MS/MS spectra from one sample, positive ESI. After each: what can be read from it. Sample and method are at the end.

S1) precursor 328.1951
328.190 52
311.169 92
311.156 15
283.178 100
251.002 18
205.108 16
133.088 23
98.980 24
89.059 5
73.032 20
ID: Tentative composition C13H30NO8+. A better scan would help confirm this. Retention 1093 s.

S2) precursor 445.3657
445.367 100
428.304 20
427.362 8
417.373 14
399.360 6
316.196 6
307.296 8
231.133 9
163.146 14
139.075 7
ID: Tentative composition C29H49O3+. Retention 688 s.

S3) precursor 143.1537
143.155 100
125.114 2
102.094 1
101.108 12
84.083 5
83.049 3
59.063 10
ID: C8H19N2+; most likely C8H18N2 as [M+H]+. No structure assigned. Retention 685 s.

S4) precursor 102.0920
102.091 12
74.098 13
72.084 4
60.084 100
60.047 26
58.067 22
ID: Tentative composition C5H12NO+. Retention 673 s.

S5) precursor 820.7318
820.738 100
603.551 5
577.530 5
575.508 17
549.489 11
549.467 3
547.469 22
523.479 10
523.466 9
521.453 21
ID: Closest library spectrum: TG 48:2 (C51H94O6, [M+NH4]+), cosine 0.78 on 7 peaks; too weak to name it. No formula scored well. Retention 1109 s.

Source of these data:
Organism or sample type: Homo sapiens
Sample: method: QTOF positive mode; treatment: before acute exercise; material: subcutaneous adipose tissue
Dataset: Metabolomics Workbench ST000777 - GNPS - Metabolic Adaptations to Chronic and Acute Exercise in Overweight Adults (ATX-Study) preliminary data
Tags: Metabolomics Workbench, ST000777, MS analysis
